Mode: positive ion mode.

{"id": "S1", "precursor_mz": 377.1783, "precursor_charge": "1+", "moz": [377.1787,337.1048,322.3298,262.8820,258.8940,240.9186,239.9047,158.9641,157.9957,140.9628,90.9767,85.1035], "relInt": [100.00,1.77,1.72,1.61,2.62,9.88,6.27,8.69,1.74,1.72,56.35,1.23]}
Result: Composition C15H30NaO9+; not identified further. Another ion of the same compound would help confirm this. Retention time: 15 s.

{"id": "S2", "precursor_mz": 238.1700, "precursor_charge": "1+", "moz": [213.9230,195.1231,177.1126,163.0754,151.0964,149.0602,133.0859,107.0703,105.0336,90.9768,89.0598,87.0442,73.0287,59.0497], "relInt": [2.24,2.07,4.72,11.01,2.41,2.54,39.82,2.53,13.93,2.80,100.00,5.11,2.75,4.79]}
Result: Formula: undetermined. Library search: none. Retention time: 33 s.

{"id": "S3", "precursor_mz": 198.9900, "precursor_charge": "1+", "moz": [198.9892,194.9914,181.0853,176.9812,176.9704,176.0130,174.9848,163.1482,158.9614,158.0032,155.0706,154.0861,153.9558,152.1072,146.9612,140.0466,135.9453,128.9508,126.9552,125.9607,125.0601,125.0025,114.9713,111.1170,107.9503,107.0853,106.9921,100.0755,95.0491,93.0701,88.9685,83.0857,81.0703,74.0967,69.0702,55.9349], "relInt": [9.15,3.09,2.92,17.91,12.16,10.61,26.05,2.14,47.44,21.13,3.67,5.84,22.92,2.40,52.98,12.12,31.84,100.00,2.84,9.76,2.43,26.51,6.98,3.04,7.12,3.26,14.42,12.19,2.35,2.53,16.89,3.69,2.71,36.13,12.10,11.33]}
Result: Reads as iron adduct ion (FeC3H11O6+). (p = 0.94). Retention time: 64 s.

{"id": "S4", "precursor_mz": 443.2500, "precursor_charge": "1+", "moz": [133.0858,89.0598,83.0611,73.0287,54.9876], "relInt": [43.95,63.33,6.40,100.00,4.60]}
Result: Ion C19H39O11+, likely [M+H]+ of C19H38O11; structure open. (p = 0.76). Retention time: 73 s.
Chance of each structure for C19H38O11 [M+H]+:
- 17% O=COCCOCCOCCOCCOCCOCCOCCOCCOCCO (in silico)
- 5% O=C(O)CCOCCOCCOCCOCCOCCOCCOCCOCCO
- 78% none of these

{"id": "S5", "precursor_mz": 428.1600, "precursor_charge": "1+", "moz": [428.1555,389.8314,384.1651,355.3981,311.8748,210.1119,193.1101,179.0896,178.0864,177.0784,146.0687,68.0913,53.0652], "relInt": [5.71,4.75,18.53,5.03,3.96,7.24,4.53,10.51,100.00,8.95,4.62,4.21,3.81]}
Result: Candidate ion formulas, none certain: C25H22N3O4+ 0.13. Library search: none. Retention time: 95 s.

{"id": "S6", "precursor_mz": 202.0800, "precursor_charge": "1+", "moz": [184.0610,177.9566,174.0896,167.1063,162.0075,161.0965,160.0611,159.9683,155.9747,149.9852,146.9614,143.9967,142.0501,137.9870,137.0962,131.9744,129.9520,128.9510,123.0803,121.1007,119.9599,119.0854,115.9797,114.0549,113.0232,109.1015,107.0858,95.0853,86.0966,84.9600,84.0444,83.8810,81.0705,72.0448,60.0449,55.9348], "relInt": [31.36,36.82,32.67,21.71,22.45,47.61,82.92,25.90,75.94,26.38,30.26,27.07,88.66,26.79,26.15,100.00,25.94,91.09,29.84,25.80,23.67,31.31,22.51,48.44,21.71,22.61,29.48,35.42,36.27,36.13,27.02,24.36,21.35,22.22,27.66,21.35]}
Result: Low-mass fragments fit 72.0448 C3H6NO+, 60.0449 C2H6NO+. Formula: undetermined. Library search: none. Retention time: 103 s.

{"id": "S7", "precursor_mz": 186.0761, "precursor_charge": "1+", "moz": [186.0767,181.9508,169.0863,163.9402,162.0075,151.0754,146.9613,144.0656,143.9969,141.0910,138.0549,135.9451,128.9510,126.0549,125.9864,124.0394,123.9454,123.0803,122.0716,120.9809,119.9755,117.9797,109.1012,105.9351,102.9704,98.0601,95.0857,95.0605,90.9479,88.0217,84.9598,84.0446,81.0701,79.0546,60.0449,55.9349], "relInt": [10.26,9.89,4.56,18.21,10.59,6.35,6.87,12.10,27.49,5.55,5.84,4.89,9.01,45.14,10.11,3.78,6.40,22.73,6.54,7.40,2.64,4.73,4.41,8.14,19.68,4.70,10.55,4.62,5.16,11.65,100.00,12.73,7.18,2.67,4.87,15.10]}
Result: Mass differences fit C2H2O to 144.0656, C2H4O2 to 126.0549. Peaks explained: 144.0656 C6H10NO3+, 126.0549 C6H8NO2+, 95.0857 C7H11+, 84.0446 C4H6NO+. Best ion formula, uncertain: C8H12NO4+. Much of the strong signal is not assigned to this ion. Retention time: 113 s.

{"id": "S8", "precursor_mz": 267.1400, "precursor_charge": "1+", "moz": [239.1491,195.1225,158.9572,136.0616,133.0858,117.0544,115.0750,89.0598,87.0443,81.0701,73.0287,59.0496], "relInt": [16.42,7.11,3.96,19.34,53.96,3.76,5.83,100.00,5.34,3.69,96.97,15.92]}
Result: Low-mass fragments fit 89.0598 C4H9O2+, 87.0443 C4H7O2+, 73.0287 C3H5O2+, 59.0496 C3H7O+. Formula: undetermined. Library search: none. Retention time: 125 s.

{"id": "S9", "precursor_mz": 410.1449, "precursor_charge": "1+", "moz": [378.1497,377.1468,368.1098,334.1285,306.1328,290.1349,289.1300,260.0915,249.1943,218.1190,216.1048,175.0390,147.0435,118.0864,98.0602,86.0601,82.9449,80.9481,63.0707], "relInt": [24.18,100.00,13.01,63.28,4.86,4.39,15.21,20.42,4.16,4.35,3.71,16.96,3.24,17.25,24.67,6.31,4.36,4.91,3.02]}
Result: Low-mass fragments fit 118.0864 C5H12NO2+, 86.0601 C4H8NO+. Candidate ion formulas, none certain: C19H24NO9+ 0.67. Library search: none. Retention time: 141 s.

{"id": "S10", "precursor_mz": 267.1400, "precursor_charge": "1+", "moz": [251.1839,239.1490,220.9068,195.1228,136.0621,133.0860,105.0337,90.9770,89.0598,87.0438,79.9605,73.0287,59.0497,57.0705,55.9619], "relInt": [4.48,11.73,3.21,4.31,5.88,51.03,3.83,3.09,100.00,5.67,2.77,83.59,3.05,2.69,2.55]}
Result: Low-mass fragments fit 89.0598 C4H9O2+, 87.0438 C4H7O2+, 73.0287 C3H5O2+. Formula: undetermined. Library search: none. Retention time: 147 s.

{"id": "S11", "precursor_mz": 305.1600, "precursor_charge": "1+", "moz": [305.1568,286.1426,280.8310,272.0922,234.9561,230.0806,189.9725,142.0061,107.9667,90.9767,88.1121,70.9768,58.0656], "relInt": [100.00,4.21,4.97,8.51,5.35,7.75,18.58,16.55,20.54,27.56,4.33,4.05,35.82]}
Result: Low-mass fragments fit 88.1121 C5H14N+, 58.0656 C3H8N+. Formula: undetermined. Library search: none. Retention time: 150 s.

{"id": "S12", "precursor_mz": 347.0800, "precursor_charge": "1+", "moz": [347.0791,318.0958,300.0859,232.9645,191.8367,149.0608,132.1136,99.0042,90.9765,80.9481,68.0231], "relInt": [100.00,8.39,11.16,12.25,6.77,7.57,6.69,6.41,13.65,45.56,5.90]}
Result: Low-mass fragments fit 132.1136 C5H14N3O+, 68.0231 C2H2N3+. Formula: undetermined. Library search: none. Retention time: 172 s.

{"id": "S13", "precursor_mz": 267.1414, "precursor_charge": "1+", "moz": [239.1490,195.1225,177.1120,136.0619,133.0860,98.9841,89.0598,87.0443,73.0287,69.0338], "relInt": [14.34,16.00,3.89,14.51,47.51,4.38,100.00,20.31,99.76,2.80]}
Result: Best ion formula, uncertain: C11H23O7+. A better scan would help confirm this. (p = 0.55). Retention time: 185 s.
Chance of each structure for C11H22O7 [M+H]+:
- 10% O=COCCOCCOCCOCCOCCO (in silico)
- 90% none of these

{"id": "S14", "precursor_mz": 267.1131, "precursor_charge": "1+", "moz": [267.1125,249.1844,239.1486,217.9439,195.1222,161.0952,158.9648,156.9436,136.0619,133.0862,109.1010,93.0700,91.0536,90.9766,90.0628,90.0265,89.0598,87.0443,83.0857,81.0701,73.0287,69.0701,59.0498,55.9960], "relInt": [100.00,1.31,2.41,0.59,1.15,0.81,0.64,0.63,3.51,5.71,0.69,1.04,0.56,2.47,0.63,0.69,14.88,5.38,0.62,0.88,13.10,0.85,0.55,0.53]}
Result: Low-mass fragments fit 93.0700 C7H9+, 89.0598 C4H9O2+, 87.0443 C4H7O2+, 81.0701 C6H9+, 73.0287 C3H5O2+, 69.0701 C5H9+. Formula: undetermined. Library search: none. Retention time: 208 s.

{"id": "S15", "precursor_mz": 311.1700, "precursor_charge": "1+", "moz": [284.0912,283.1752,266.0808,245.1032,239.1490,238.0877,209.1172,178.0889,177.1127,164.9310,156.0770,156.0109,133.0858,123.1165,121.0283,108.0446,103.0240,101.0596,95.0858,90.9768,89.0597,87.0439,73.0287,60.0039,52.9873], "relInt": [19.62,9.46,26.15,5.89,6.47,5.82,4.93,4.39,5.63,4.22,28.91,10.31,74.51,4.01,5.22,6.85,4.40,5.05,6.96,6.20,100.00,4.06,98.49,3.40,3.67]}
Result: Tentatively O=COCCOCCOCCOCCOCCOCCO or a related isomer (C13H26O8, [M+H]+). (p = 0.52). Retention time: 228 s.
Chance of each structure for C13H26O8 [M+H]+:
- 40% O=COCCOCCOCCOCCOCCOCCO
- 3% O=C(O)CCOCCOCCOCCOCCOCCO
- 57% none of these

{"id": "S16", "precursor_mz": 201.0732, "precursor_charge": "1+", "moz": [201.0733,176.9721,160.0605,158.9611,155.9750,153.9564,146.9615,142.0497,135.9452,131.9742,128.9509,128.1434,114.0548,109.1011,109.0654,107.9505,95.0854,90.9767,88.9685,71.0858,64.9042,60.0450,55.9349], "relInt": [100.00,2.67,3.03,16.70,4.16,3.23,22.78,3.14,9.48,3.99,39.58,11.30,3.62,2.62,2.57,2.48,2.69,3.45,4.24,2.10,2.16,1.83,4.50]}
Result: Reads as inorganic or metal-containing ion. (p = 0.80). Retention time: 237 s.

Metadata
Organism: Homo sapiens
Mass spectrometer: Q Exactive
Run details: extract: ethanol-water (9:1); method: C18 reverse phase, positive ESI, Q Exactive; run type: standard
Tags: SEED, untargeted metabolomics, fecal
